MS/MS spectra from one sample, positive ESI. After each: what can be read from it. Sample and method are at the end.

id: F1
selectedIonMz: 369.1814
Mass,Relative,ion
55.0590,2,
83.0516,9,
128.0654,2,
175.0154,9,
257.0553,8,C13H9N2O4+
313.1191,100,C17H17N2O4+ (loss of C4H8)
369.1796,53,C21H25N2O4+ precursor
//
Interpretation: Best ion formula, uncertain: C21H25N2O4+. Confidence 0.73. RT 0.9 min.

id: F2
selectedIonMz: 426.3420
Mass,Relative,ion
57.0717,2,
59.0515,12,
89.0608,3,
101.0640,2,
115.1115,6,C7H15O+
117.0880,5,
133.0856,7,C6H13O3+
159.1389,8,C9H19O2+
161.1177,3,C8H17O3+
173.1535,8,C10H21O2+
177.1138,4,C8H17O4+
195.1271,2,
217.1815,2,
219.1577,4,C11H23O4+
239.1510,2,
275.2258,2,
283.1776,17,C12H27O7+
295.2119,3,
390.3560,4,
409.1705,4,
409.3162,76,C21H45O7+ (loss of NH3)
426.3431,100,C21H48NO7+ precursor
//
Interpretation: Likely formula C21H44O7 ([M+NH4]+, ion C21H48NO7+). Likely class: Organooxygen compounds. This scan alone may not settle the call. Confidence 0.85. RT 0.9 min.
Candidates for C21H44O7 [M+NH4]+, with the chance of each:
- CCCCCCCCCOCCOCCOCCOCCOCCOCCO, p=0.36
- none of these, p=0.64

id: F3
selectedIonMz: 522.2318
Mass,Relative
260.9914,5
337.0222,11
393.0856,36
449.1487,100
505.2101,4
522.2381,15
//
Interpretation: Formula candidates: C23H40NO10S+, score 0.08. RT 0.9 min.

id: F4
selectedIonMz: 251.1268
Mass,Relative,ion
59.0538,3,
77.0385,4,
79.0548,5,C6H7+
91.0553,3,
98.9860,3,
103.0538,2,
105.0705,14,C8H9+
133.0648,100,C9H9O+
149.0235,20,C8H5O3+
151.0690,2,
233.0590,3,
251.1292,22,C14H19O4+ precursor
//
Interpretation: Likely formula C14H18O4 ([M+H]+, ion C14H19O4+). Likely class: Benzene and substituted derivatives. Confidence 0.81. RT 1.0 min.

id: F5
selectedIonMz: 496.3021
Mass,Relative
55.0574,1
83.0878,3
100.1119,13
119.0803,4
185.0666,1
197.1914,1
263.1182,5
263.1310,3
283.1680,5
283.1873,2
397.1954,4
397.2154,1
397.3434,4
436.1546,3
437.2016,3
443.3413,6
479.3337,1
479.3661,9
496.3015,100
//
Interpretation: Fragments with one fitting formula: 119.0803 C4H11N2O2+, 100.1119 C6H14N+. RT 1.0 min.

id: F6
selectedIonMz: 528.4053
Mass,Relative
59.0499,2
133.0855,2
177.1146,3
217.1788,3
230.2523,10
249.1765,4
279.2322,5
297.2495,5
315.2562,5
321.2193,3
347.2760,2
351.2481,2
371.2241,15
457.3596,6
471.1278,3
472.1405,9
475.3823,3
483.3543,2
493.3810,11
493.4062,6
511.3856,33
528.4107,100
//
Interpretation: Best ion formula, uncertain: C26H58NO9+. This scan alone may not settle the call. RT 1.0 min.

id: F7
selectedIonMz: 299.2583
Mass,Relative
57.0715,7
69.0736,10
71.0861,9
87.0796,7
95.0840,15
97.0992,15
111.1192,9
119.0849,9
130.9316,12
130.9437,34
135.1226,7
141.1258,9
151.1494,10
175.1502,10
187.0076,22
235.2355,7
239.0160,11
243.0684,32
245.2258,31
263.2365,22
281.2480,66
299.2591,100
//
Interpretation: Best ion formula, uncertain: C18H35O3+. RT 1.1 min.

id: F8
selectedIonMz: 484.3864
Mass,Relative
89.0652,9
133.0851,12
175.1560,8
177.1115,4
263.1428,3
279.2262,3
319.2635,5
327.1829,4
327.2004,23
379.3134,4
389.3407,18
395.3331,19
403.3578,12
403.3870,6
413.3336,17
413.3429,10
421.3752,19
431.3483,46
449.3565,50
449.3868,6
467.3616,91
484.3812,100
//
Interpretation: Formula candidates: C30H50N3O2+, score 0.64. Under C30H50N3O2+: assigned ions: 467.3616 C30H47N2O2+, 449.3565 C30H45N2O+, 413.3429 C28H45O2+, 403.3578 C27H47O2+, 395.3331 C28H43O+, 389.3407 C26H45O2+, 379.3134 C26H39N2+, 319.2635 C21H35O2+. Losses from the precursor: NH3 to 467.3616. RT 1.2 min.

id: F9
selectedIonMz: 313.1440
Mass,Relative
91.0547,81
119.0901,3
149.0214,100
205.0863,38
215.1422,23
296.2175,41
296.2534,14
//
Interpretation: Best ion formula, uncertain: C19H21O4+. This scan alone may not settle the call. RT 1.2 min.

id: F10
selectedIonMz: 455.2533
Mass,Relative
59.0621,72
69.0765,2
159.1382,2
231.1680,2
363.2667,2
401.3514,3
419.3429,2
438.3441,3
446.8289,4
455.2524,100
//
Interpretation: Best ion formula, uncertain: C26H35N2O5+. Another ion of the same compound would help confirm this. RT 1.2 min.

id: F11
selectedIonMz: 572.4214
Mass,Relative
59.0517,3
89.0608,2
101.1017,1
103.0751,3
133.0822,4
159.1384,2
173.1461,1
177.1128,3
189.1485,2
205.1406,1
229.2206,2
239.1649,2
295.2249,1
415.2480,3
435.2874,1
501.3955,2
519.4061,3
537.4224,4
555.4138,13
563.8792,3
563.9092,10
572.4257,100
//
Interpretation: Fragments with one fitting formula: 89.0608 C4H9O2+. RT 1.2 min.

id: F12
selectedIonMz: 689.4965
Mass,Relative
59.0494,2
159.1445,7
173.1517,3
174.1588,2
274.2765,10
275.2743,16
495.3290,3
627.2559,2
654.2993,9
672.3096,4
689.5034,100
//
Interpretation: Fragments with one fitting formula: 174.1588 C8H20N3O+, 59.0494 C3H7O+. RT 1.2 min.

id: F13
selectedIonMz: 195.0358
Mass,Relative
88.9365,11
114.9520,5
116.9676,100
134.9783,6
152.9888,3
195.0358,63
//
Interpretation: Reads as inorganic or metal-containing ion. Confidence 0.80. RT 1.2 min.

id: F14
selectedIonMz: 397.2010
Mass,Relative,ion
83.0496,2,C5H7O+
95.0503,2,C6H7O+
101.0236,4,C4H5O3+
105.0702,2,C8H9+
107.0861,13,C8H11+
111.0445,2,C6H7O2+
119.0853,22,C9H11+
129.0542,3,C6H9O3+
133.0647,15,C9H9O+
133.1004,3,C10H13+
135.0800,39,C9H11O+
145.1016,3,C11H13+
149.0953,5,C10H13O+
157.0999,3,C12H13+
161.0943,3,
171.1148,4,
173.0955,3,C12H13O+
199.1111,6,C14H15O+
207.1012,31,C12H15O3+
217.1224,2,C14H17O2+
263.1270,29,C15H19O4+
397.2004,100,C24H29O5+ precursor
//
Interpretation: Best ion formula, uncertain: C24H29O5+. Confidence 0.58. RT 1.2 min.
Candidates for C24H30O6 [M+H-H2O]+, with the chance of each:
- Dimethyldibenzylidene sorbitol, Cc1ccc(C2OC3COC(c4ccc(C)c(C)c4)OC3C(C(O)CO)O2)cc1C, p=0.10
- Cc1cc(C)cc(C2OC3COC(c4cc(C)cc(C)c4)OC3C(C(O)CO)O2)c1, p=0.03
- none of these, p=0.87

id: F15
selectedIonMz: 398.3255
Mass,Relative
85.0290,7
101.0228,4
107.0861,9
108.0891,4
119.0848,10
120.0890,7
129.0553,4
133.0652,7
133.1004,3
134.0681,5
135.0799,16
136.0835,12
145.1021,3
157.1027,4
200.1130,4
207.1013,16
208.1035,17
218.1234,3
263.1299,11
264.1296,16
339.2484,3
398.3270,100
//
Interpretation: Best ion formula, uncertain: C23H44NO4+. RT 1.2 min.

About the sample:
Sample origin: Homo sapiens
Study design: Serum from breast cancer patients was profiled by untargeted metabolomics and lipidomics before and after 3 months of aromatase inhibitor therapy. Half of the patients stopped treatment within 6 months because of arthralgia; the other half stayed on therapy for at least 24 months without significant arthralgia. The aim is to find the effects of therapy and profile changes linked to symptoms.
This injection: material: serum; method: positive mode; treatment: before aromatase inhibitor therapy; clinical group: no significant arthralgia, stayed on therapy; time: baseline
Title: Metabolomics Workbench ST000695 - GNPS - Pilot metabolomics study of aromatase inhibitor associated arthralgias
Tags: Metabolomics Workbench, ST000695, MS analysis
